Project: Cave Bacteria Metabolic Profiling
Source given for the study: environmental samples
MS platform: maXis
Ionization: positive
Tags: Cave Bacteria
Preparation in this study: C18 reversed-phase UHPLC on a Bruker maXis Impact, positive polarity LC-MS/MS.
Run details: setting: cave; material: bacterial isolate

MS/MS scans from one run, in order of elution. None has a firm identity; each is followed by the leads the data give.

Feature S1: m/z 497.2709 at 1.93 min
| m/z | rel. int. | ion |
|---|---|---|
| 86.0963 | 13 |  |
| 110.0709 | 17 |  |
| 116.0709 | 21 |  |
| 120.0810 | 18 |  |
| 127.0867 | 263 | C6H11N2O+ |
| 128.0883 | 14 |  |
| 129.1009 | 26 |  |
| 133.0602 | 96 | C4H9N2O3+ |
| 136.0756 | 14 |  |
| 155.0817 | 551 | C7H11N2O2+ |
| 156.0835 | 48 |  |
| 183.1480 | 29 |  |
| 185.0936 | 18 |  |
| 197.1304 | 19 |  |
| 211.1442 | 12 |  |
| 212.1027 | 22 |  |
| 213.0869 | 214 |  |
| 213.1226 | 14 |  |
| 214.0898 | 29 |  |
| 222.1599 | 15 |  |
| 226.1557 | 11 |  |
| 227.1038 | 12 |  |
| 230.1138 | 999 | C9H16N3O4+ |
| 231.1155 | 109 |  |
| 232.1187 | 13 |  |
| 240.1700 | 42 | C12H22N3O2+ |
| 241.1713 | 11 |  |
| 244.1299 | 23 |  |
| 250.1557 | 30 |  |
| 253.0863 | 12 |  |
| 262.1277 | 10 |  |
| 268.1651 | 24 |  |
| 327.1727 | 12 |  |
| 343.1951 | 15 |  |
| 435.2178 | 15 |  |
| 497.2704 | 17 | C22H37N6O7+ precursor |
Result: Tentatively CCC(C)C(NC(=O)C1CCCN1C(=O)CN)C(=O)N1CCCC1C(=O)NC(CC(N)=O)C(=O)O or a related isomer (C22H36N6O7, [M+H]+). Likely class: Polypeptides. Confidence 0.52.
Possible structures for C22H36N6O7 [M+H]+ (probability): CCC(C)C(NC(=O)C1CCCN1C(=O)CN)C(=O)N1CCCC1C(=O)NC(CC(N)=O)C(=O)O 0.30; CC(C)CC(NC(=O)C1CCCN1C(=O)CN)C(=O)N1CCCC1C(=O)NC(CC(N)=O)C(=O)O (in silico) 0.10; none of these 0.60

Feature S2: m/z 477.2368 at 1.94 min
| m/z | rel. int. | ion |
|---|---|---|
| 101.0709 | 38 |  |
| 110.0712 | 22 |  |
| 120.0804 | 61 | C8H10N+ |
| 124.0400 | 59 | C6H6NO2+ |
| 141.0660 | 34 |  |
| 144.0811 | 67 | C10H10N+ |
| 150.0551 | 314 | C8H8NO2+ |
| 151.0628 | 379 |  |
| 152.0662 | 52 |  |
| 155.0794 | 26 |  |
| 156.0751 | 24 |  |
| 157.0970 | 293 | C7H13N2O2+ |
| 167.0821 | 24 |  |
| 168.0648 | 220 | C8H10NO3+ |
| 181.0976 | 23 |  |
| 183.1475 | 58 | C10H19N2O+ |
| 185.0921 | 58 | C8H13N2O3+ |
| 188.0388 | 73 | C7H10NO3S+ |
| 199.1088 | 26 |  |
| 205.0638 | 28 |  |
| 210.1211 | 31 |  |
| 214.0527 | 289 | C9H12NO3S+ |
| 215.0550 | 30 |  |
| 217.1175 | 154 | C9H17N2O4+ |
| 227.1022 | 25 |  |
| 229.1542 | 999 | C11H21N2O3+ |
| 230.1152 | 27 |  |
| 230.1555 | 133 |  |
| 244.1672 | 24 |  |
| 249.0909 | 168 |  |
| 283.1031 | 38 |  |
| 312.1882 | 40 |  |
| 335.0891 | 26 |  |
| 369.2120 | 32 |  |
| 376.1911 | 30 |  |
| 413.2415 | 39 |  |
Result: Ion C20H37N4O7S+, likely [M+H]+ of C20H36N4O7S; structure open. Confidence 0.89.
Possible structures for C20H36N4O7S [M+H]+ (probability): CCC(C)C(NC(=O)C1CCCN1C(=O)C(CCS(C)=O)NC(=O)C(N)C(C)O)C(=O)O (in silico) 0.08; CC(C)CC(NC(=O)C1CCCN1C(=O)C(CCS(C)=O)NC(=O)C(N)C(C)O)C(=O)O (in silico) 0.03; none of these 0.89

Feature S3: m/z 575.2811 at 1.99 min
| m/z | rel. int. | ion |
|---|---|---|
| 120.0809 | 351 | C8H10N+ |
| 126.0520 | 74 |  |
| 181.0956 | 90 |  |
| 195.1124 | 82 | C10H15N2O2+ |
| 198.1245 | 140 | C9H16N3O2+ |
| 203.1028 | 86 |  |
| 215.1402 | 117 | C10H19N2O3+ |
| 216.0973 | 142 | C8H14N3O4+ |
| 216.1402 | 88 | C14H18NO+ |
| 217.0814 | 150 |  |
| 217.1330 | 771 | C13H17N2O+ |
| 218.1365 | 104 |  |
| 226.1182 | 356 | C10H16N3O3+ |
| 229.1552 | 297 | C11H21N2O3+ |
| 230.1150 | 226 | C9H16N3O4+ |
| 231.1156 | 142 |  |
| 234.1085 | 120 | C8H16N3O5+ |
| 244.1305 | 109 |  |
| 245.0952 | 77 |  |
| 245.1280 | 492 | C14H17N2O2+ |
| 246.1309 | 129 |  |
| 259.0747 | 84 |  |
| 312.1901 | 115 |  |
| 313.1527 | 81 |  |
| 314.1308 | 90 |  |
| 323.1709 | 101 |  |
| 331.1605 | 656 |  |
| 332.1629 | 123 |  |
| 342.1785 | 70 |  |
| 350.1364 | 110 |  |
| 360.1396 | 91 | C14H22N3O8+ |
| 376.1895 | 84 |  |
| 428.2123 | 999 |  |
| 429.2178 | 228 |  |
| 470.2434 | 98 | C24H32N5O5+ |
| 575.2789 | 272 | C27H39N6O8+ precursor |
Result: [M+H]+ of C27H38N6O8; probably NC(=O)CCC(NC(=O)C1CCCN1C(=O)C1CCCN1C(=O)C(N)Cc1ccccc1)C(=O)NC(CO)C(=O)O or a near isomer. Confidence 0.74.
Possible structures for C27H38N6O8 [M+H]+ (probability): NC(=O)CCC(NC(=O)C1CCCN1C(=O)C1CCCN1C(=O)C(N)Cc1ccccc1)C(=O)NC(CO)C(=O)O 0.74; none of these 0.26

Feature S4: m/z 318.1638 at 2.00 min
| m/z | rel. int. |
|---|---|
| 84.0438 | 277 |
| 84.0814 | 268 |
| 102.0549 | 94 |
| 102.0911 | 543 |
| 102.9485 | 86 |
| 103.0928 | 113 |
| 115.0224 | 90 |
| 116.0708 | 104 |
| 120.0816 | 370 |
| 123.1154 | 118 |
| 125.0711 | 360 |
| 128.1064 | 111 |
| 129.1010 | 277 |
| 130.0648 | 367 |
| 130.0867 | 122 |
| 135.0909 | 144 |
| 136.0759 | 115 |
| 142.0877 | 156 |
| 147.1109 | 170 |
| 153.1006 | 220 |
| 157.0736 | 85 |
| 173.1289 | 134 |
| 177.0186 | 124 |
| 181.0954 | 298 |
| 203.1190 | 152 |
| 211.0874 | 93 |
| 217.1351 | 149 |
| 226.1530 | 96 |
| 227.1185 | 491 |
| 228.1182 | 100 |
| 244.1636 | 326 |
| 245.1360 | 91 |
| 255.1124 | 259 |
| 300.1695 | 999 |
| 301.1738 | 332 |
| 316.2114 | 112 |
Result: Precursor loses C2H2O3 to 244.1636. By mass alone: 116.0708 C5H10NO2+, 102.0549 C4H8NO2+, 84.0814 C5H10N+. Often a marker: 84.0814 (lysine or pipecolate immonium); isomers are possible.

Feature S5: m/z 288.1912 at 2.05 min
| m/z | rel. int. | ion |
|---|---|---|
| 84.0451 | 221 | C4H6NO+ |
| 84.0824 | 203 | C5H10N+ |
| 86.0969 | 503 | C5H12N+ |
| 98.0579 | 244 |  |
| 102.0562 | 199 | C4H8NO2+ |
| 103.0561 | 148 | C8H7+ |
| 106.0494 | 124 | C3H8NO3+ |
| 110.0704 | 214 | C5H8N3+ |
| 118.0845 | 224 | C5H12NO2+ |
| 120.0812 | 999 | C8H10N+ |
| 121.0791 | 207 |  |
| 125.0666 | 123 |  |
| 129.1011 | 822 | C6H13N2O+ |
| 132.0459 | 125 | C8H6NO+ |
| 143.1173 | 269 | C7H15N2O+ |
| 155.0682 | 141 |  |
| 157.0933 | 185 |  |
| 158.0645 | 123 |  |
| 162.0917 | 128 | C10H12NO+ |
| 175.1062 | 212 | C7H15N2O3+ |
| 182.0840 | 368 |  |
| 184.0773 | 127 |  |
| 196.1048 | 135 |  |
| 197.0959 | 279 |  |
| 197.1265 | 192 | C10H17N2O2+ loss of C3H9NO2 |
| 199.0695 | 144 |  |
| 209.0715 | 140 |  |
| 211.0853 | 497 |  |
| 212.0878 | 187 |  |
| 212.1418 | 130 |  |
| 215.1362 | 256 |  |
| 216.1353 | 123 | C9H18N3O3+ loss of C4H8O |
| 224.1063 | 123 |  |
| 225.1027 | 134 |  |
| 252.1630 | 122 |  |
| 253.0932 | 157 |  |
Result: Ion C13H26N3O4+, likely [M+H]+ of C13H25N3O4; structure open. This scan alone may not settle the call. Confidence 0.87.
Possible structures for C13H25N3O4 [M+H]+ (probability): Leu-Gly-Val, CC(C)CC(N)C(=O)NCC(=O)NC(C(=O)O)C(C)C 0.22; Ile-Gly-Val, CCC(C)C(N)C(=O)NCC(=O)NC(C(=O)O)C(C)C 0.14; none of these 0.64

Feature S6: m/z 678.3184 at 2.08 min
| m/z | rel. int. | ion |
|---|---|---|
| 110.0701 | 51 | C5H8N3+ |
| 129.1054 | 44 |  |
| 130.0491 | 43 |  |
| 136.0764 | 42 | C8H10NO+ |
| 147.0760 | 136 | C5H11N2O3+ |
| 185.0908 | 39 |  |
| 193.0703 | 40 |  |
| 211.1401 | 45 |  |
| 213.1247 | 129 | C10H17N2O3+ |
| 227.1008 | 39 |  |
| 229.1559 | 52 | C11H21N2O3+ |
| 235.0819 | 250 |  |
| 244.1286 | 999 |  |
| 245.1286 | 137 |  |
| 294.1195 | 50 |  |
| 304.1025 | 271 |  |
| 305.1080 | 58 |  |
| 322.1132 | 801 |  |
| 323.1174 | 159 |  |
| 324.1204 | 37 |  |
| 331.1615 | 41 |  |
| 332.1500 | 44 |  |
| 344.1754 | 48 |  |
| 357.2136 | 90 |  |
| 389.1910 | 178 |  |
| 407.2015 | 212 |  |
| 408.2027 | 89 |  |
| 417.1869 | 222 |  |
| 418.1882 | 97 |  |
| 434.2381 | 44 |  |
| 435.1980 | 444 |  |
| 436.2014 | 72 |  |
| 660.3077 | 60 | C29H42N9O9+ loss of H2O |
| 675.3188 | 44 |  |
| 676.3034 | 39 |  |
| 678.3184 | 336 | C29H44N9O10+ precursor |
Result: Ion formula probably C29H44N9O10+. Confidence 0.61.

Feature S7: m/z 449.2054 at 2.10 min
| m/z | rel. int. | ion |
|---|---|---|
| 98.0601 | 89 | C5H8NO+ |
| 104.0523 | 417 | C4H10NS+ |
| 110.0718 | 137 | C5H8N3+ |
| 112.0765 | 120 | C6H10NO+ |
| 116.0708 | 613 | C5H10NO2+ |
| 120.0790 | 87 |  |
| 122.0706 | 90 | C6H8N3+ |
| 129.1024 | 85 | C6H13N2O+ |
| 130.0859 | 626 | C6H12NO2+ |
| 136.0762 | 147 | C8H10NO+ |
| 141.0657 | 195 | C6H9N2O2+ |
| 143.1185 | 105 | C7H15N2O+ |
| 153.1349 | 101 |  |
| 157.0972 | 240 | C7H13N2O2+ |
| 159.0773 | 115 | C6H11N2O3+ |
| 167.0821 | 139 | C8H11N2O2+ |
| 173.0927 | 103 | C7H13N2O3+ |
| 173.1265 | 121 |  |
| 175.1077 | 602 | C7H15N2O3+ |
| 181.1312 | 113 | C5H17N4O3+ |
| 182.0788 | 145 |  |
| 185.0909 | 999 | C8H13N2O3+ |
| 186.0974 | 95 |  |
| 196.1099 | 87 |  |
| 199.1093 | 106 | C9H15N2O3+ |
| 201.1227 | 84 | C9H17N2O3+ |
| 203.1023 | 282 | C8H15N2O4+ |
| 205.0986 | 97 |  |
| 211.1409 | 151 | C6H19N4O4+ |
| 245.1093 | 97 |  |
| 247.1107 | 244 | C10H19N2O3S+ |
| 248.1170 | 89 |  |
| 263.1354 | 84 | C9H19N4O5+ |
| 279.1318 | 159 |  |
| 316.1295 | 121 |  |
| 449.1990 | 155 |  |
Result: Tentatively CSCCC(NC(=O)C(NC(=O)C(N)C(C)O)C(C)O)C(=O)N1CCCC1C(=O)O or a related isomer (C18H32N4O7S, [M+H]+). Confidence 0.67.
Possible structures for C18H32N4O7S [M+H]+ (probability): CSCCC(NC(=O)C(NC(=O)C(N)C(C)O)C(C)O)C(=O)N1CCCC1C(=O)O 0.67; none of these 0.33

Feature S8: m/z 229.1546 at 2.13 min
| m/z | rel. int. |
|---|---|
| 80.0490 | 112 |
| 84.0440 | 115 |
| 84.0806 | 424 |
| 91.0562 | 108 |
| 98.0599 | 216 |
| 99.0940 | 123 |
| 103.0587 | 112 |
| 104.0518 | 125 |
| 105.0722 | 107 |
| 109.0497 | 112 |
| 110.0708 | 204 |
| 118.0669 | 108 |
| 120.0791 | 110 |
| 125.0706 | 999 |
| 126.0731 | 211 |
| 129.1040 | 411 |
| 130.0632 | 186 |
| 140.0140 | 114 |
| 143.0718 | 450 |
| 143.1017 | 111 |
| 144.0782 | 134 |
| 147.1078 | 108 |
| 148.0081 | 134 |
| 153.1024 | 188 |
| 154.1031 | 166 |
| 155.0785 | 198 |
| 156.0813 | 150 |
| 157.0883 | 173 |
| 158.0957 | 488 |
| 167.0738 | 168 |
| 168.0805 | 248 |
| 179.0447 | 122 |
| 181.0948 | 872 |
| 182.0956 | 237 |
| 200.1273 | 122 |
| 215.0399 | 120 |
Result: Ion formula probably C11H21N2O3+. This scan alone may not settle the call. Much of the strong signal is not assigned to this ion.

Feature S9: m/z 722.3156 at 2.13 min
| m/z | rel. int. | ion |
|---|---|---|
| 126.0538 | 31 |  |
| 129.1031 | 25 |  |
| 195.1105 | 81 |  |
| 203.1165 | 26 |  |
| 212.1381 | 30 |  |
| 213.1240 | 58 | C10H17N2O3+ |
| 216.0959 | 47 |  |
| 217.0801 | 41 |  |
| 226.1182 | 46 | C10H16N3O3+ |
| 227.1132 | 25 |  |
| 229.1549 | 40 | C11H21N2O3+ |
| 234.1066 | 56 |  |
| 244.1277 | 55 |  |
| 253.1267 | 28 |  |
| 267.1151 | 106 |  |
| 268.1194 | 26 |  |
| 295.1096 | 58 |  |
| 295.1769 | 22 |  |
| 300.1340 | 21 |  |
| 323.1685 | 109 |  |
| 324.1729 | 21 |  |
| 328.1649 | 61 |  |
| 329.1641 | 25 |  |
| 331.1602 | 216 |  |
| 332.1605 | 49 |  |
| 341.1834 | 32 |  |
| 392.1598 | 77 |  |
| 393.1645 | 24 |  |
| 410.1996 | 31 |  |
| 428.2125 | 999 |  |
| 429.2163 | 235 |  |
| 430.2170 | 44 |  |
| 605.2962 | 25 |  |
| 658.3153 | 23 |  |
| 720.3634 | 50 |  |
| 722.3140 | 97 | C32H48N7O10S+ precursor |
Result: Ion C32H48N7O10S+, likely [M+H]+ of C32H47N7O10S; structure open. Confidence 0.80.
Possible structures for C32H47N7O10S [M+H]+ (probability): CS(=O)CCC(N)C(=O)NC(Cc1ccccc1)C(=O)N1CCCC1C(=O)N1CCCC1C(=O)NC(CCC(N)=O)C(=O)NC(CO)C(=O)O (in silico) 0.20; none of these 0.80

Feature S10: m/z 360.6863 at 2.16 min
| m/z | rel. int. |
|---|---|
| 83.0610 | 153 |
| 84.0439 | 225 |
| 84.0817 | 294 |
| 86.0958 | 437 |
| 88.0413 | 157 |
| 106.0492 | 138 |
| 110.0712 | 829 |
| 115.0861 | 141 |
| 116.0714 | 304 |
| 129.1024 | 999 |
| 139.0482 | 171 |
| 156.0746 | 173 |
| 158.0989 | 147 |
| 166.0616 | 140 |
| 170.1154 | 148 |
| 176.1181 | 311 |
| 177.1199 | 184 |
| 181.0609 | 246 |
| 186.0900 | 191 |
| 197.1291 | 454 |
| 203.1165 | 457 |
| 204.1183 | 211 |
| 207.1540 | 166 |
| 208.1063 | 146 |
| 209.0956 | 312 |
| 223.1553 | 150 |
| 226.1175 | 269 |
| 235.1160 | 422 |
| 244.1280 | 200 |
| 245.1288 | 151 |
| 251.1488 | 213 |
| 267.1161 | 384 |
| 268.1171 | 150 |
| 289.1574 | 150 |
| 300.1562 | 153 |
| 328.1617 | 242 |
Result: By mass alone: 116.0714 C5H10NO2+, 115.0861 C5H11N2O+, 106.0492 C3H8NO3+, 86.0958 C5H12N+, 84.0817 C5H10N+, 83.0610 C4H7N2+. Often a marker: 86.0958 (leucine or isoleucine immonium), 84.0817 (lysine or pipecolate immonium); isomers are possible.

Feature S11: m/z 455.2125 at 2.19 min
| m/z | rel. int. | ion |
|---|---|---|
| 84.0819 | 219 | C5H10N+ |
| 86.0969 | 162 | C5H12N+ |
| 102.0540 | 121 | C4H8NO2+ |
| 110.0714 | 149 | C5H8N3+ |
| 116.0700 | 345 | C5H10NO2+ |
| 129.1029 | 468 | C6H13N2O+ |
| 136.0770 | 123 | C8H10NO+ |
| 153.1382 | 333 | C9H17N2+ |
| 169.1345 | 131 | C9H17N2O+ |
| 181.0969 | 448 | C9H13N2O2+ |
| 181.1324 | 259 | C10H17N2O+ |
| 182.1389 | 142 |  |
| 183.1136 | 223 | C9H15N2O2+ |
| 183.1495 | 358 | C10H19N2O+ |
| 185.1647 | 259 | C10H21N2O+ |
| 191.0849 | 151 | C15H11+ |
| 197.1263 | 158 |  |
| 197.1646 | 278 | C11H21N2O+ |
| 200.1764 | 125 | C10H22N3O+ |
| 203.1011 | 129 | C8H15N2O4+ |
| 209.0929 | 221 | C10H13N2O3+ |
| 209.1297 | 307 | C11H17N2O2+ |
| 211.1441 | 224 | C11H19N2O2+ |
| 213.1592 | 133 | C11H21N2O2+ |
| 215.1388 | 965 | C10H19N2O3+ |
| 226.1153 | 192 |  |
| 227.1043 | 136 |  |
| 228.1709 | 116 | C11H22N3O2+ |
| 229.1180 | 158 | C10H17N2O4+ |
| 229.1548 | 463 | C11H21N2O3+ |
| 230.1157 | 194 |  |
| 244.1286 | 203 | C10H18N3O4+ |
| 245.1128 | 999 | C10H17N2O5+ |
| 323.2432 | 192 | C17H31N4O2+ |
| 338.1676 | 132 |  |
| 341.2522 | 204 |  |
Result: Ion C20H31N4O8+, likely [M+H]+ of C20H30N4O8; structure open. This scan alone may not settle the call. Confidence 0.86.
Possible structures for C20H30N4O8 [M+H]+ (probability): CC(C)C(NC(=O)C1CCCN1C(=O)C(CCC(=O)O)NC(=O)C1CCC(=O)N1)C(=O)O (in silico) 0.13; none of these 0.87

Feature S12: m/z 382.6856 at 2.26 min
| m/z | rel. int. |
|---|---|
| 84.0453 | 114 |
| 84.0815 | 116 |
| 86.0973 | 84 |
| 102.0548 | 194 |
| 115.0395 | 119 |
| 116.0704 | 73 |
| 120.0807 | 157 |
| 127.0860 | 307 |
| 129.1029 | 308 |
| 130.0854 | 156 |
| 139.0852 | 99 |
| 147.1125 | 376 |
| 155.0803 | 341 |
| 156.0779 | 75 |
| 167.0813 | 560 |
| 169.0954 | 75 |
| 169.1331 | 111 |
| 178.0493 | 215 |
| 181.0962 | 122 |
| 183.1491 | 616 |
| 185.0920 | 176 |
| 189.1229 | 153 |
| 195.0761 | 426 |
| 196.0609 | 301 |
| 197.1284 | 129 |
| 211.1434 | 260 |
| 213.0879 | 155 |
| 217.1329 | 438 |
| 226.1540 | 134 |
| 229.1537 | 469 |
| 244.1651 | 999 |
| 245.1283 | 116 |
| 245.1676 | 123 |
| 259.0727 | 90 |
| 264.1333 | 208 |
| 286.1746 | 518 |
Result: By mass alone: 116.0704 C5H10NO2+, 102.0548 C4H8NO2+, 86.0973 C5H12N+, 84.0815 C5H10N+, 84.0453 C4H6NO+.

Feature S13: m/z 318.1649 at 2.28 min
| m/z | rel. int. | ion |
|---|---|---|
| 84.0807 | 170 | C5H10N+ |
| 98.0599 | 36 |  |
| 102.0928 | 65 | C5H12NO+ |
| 103.0547 | 45 | C8H7+ |
| 120.0808 | 254 | C8H10N+ |
| 123.1166 | 32 |  |
| 125.0703 | 211 | C6H9N2O+ |
| 129.1015 | 156 | C6H13N2O+ |
| 130.0643 | 150 | C9H8N+ |
| 130.0856 | 118 | C6H12NO2+ |
| 135.0903 | 34 |  |
| 136.0751 | 79 | C8H10NO+ |
| 147.1126 | 122 | C6H15N2O2+ |
| 153.1026 | 186 | C8H13N2O+ |
| 158.0609 | 39 |  |
| 181.0971 | 193 | C9H13N2O2+ |
| 182.0989 | 44 |  |
| 185.1275 | 37 |  |
| 186.0896 | 39 |  |
| 199.1172 | 47 |  |
| 203.1180 | 89 | C12H15N2O+ |
| 217.1328 | 104 |  |
| 226.1559 | 45 | C11H20N3O2+ loss of C2H4O4 |
| 227.1173 | 468 |  |
| 228.1205 | 77 |  |
| 244.1278 | 33 |  |
| 244.1650 | 291 | C11H22N3O3+ loss of C2H2O3 |
| 245.1280 | 36 |  |
| 245.1678 | 50 |  |
| 254.1281 | 44 |  |
| 255.1122 | 185 |  |
| 256.1153 | 46 |  |
| 283.1071 | 33 |  |
| 283.1415 | 43 |  |
| 300.1700 | 999 |  |
| 301.1732 | 161 |  |
Result: Ion C13H24N3O6+, likely [M+H]+ of C13H23N3O6; structure open. This scan alone may not settle the call. Confidence 0.73.

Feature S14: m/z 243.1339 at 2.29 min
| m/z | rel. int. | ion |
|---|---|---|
| 50.9590 | 103 |  |
| 84.0449 | 999 | C4H6NO+ |
| 84.0802 | 149 | C5H10N+ |
| 85.0437 | 98 |  |
| 86.0964 | 567 | C5H12N+ |
| 87.1018 | 93 |  |
| 98.0573 | 97 |  |
| 101.0727 | 98 | C4H9N2O+ |
| 102.0905 | 184 | C5H12NO+ |
| 103.0539 | 184 | C8H7+ |
| 110.0722 | 279 |  |
| 111.0745 | 89 |  |
| 112.0899 | 99 |  |
| 113.0695 | 135 | C5H9N2O+ |
| 120.0811 | 703 | C8H10N+ |
| 123.0542 | 89 | C6H7N2O+ |
| 129.0652 | 273 | C5H9N2O2+ |
| 129.1053 | 106 |  |
| 130.0653 | 274 | C9H8N+ |
| 132.1030 | 336 | C6H14NO2+ |
| 141.1030 | 125 | C7H13N2O+ |
| 142.0903 | 103 |  |
| 142.9890 | 97 |  |
| 152.1046 | 95 |  |
| 158.0141 | 99 |  |
| 169.1323 | 231 | C9H17N2O+ loss of C2H2O3 |
| 172.1181 | 91 |  |
| 179.1141 | 102 |  |
| 182.0972 | 144 |  |
| 195.0573 | 95 |  |
| 197.0679 | 147 |  |
| 197.1291 | 897 | C10H17N2O2+ loss of CH2O2 |
| 198.1318 | 115 |  |
| 200.1091 | 235 |  |
| 227.0837 | 107 |  |
| 228.0996 | 201 |  |
Result: Ion C11H19N2O4+, likely [M+H]+ of C11H18N2O4; structure open. Confidence 0.84.
Possible structures for C11H18N2O4 [M+H]+ (probability): Pyroglutamylleucine, CC(C)CC(NC(=O)C1CCC(=O)N1)C(=O)O 0.06; CC(C)CC1NC(=O)C(CCC(=O)O)NC1=O 0.04; none of these 0.90

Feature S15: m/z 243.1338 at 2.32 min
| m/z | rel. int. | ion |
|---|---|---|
| 84.0449 | 999 | C4H6NO+ |
| 84.0797 | 68 | C5H10N+ |
| 85.0432 | 76 |  |
| 86.0964 | 415 | C5H12N+ |
| 96.0464 | 132 |  |
| 96.0820 | 70 | C6H10N+ |
| 98.0600 | 78 | C5H8NO+ |
| 102.0925 | 125 | C5H12NO+ |
| 105.0659 | 77 | C3H9N2O2+ |
| 107.0662 | 77 |  |
| 110.0728 | 80 |  |
| 113.0714 | 70 | C5H9N2O+ |
| 120.0797 | 407 | C8H10N+ |
| 121.0821 | 70 |  |
| 124.1131 | 69 | C8H14N+ |
| 127.0484 | 96 | C5H7N2O2+ |
| 129.0630 | 127 |  |
| 129.1057 | 150 |  |
| 130.0674 | 105 |  |
| 131.0459 | 95 | C4H7N2O3+ |
| 132.1008 | 150 | C6H14NO2+ |
| 141.0993 | 73 |  |
| 152.1059 | 106 | C9H14NO+ loss of C2H5NO3 |
| 154.0746 | 120 |  |
| 157.0736 | 70 |  |
| 169.1328 | 148 | C9H17N2O+ loss of C2H2O3 |
| 172.0962 | 113 | C8H14NO3+ loss of C3H5NO |
| 186.0611 | 71 |  |
| 195.0523 | 136 |  |
| 197.1290 | 378 | C10H17N2O2+ loss of CH2O2 |
| 198.1009 | 67 |  |
| 200.1043 | 164 |  |
| 201.1411 | 70 |  |
| 223.1634 | 85 |  |
| 225.1248 | 97 | C11H17N2O3+ loss of H2O |
| 228.0990 | 77 |  |
Result: Ion C11H19N2O4+, likely [M+H]+ of C11H18N2O4; structure open. Confidence 0.89.
Possible structures for C11H18N2O4 [M+H]+ (probability): CC(C)CC1NC(=O)C(CCC(=O)O)NC1=O 0.07; Pyroglutamylleucine, CC(C)CC(NC(=O)C1CCC(=O)N1)C(=O)O 0.04; none of these 0.89

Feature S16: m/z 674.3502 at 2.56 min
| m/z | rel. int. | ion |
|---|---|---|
| 130.0500 | 12 |  |
| 143.1179 | 28 |  |
| 147.0768 | 132 | C5H11N2O3+ |
| 171.1126 | 26 |  |
| 226.1191 | 12 |  |
| 227.1026 | 44 |  |
| 233.1289 | 139 | C13H17N2O2+ |
| 234.1317 | 21 |  |
| 244.1300 | 999 |  |
| 245.1324 | 116 |  |
| 246.1352 | 13 |  |
| 261.1233 | 92 | C14H17N2O3+ |
| 268.1660 | 47 | C13H22N3O3+ |
| 407.1910 | 37 |  |
| 431.2284 | 18 |  |
| 504.2448 | 156 |  |
| 505.2481 | 56 |  |
| 506.2488 | 11 |  |
| 674.3479 | 18 | C32H48N7O9+ precursor |
Result: Tentatively CC(N)C(=O)NC(C(=O)N1CCCC1C(=O)NC(Cc1ccc(O)cc1)C(=O)N1CCCC1C(=O)NC(CCC(N)=O)C(=O)O)C(C)C or a related isomer (C32H47N7O9, [M+H]+). Confidence 0.51.
Possible structures for C32H47N7O9 [M+H]+ (probability): CC(N)C(=O)NC(C(=O)N1CCCC1C(=O)NC(Cc1ccc(O)cc1)C(=O)N1CCCC1C(=O)NC(CCC(N)=O)C(=O)O)C(C)C 0.51; none of these 0.49
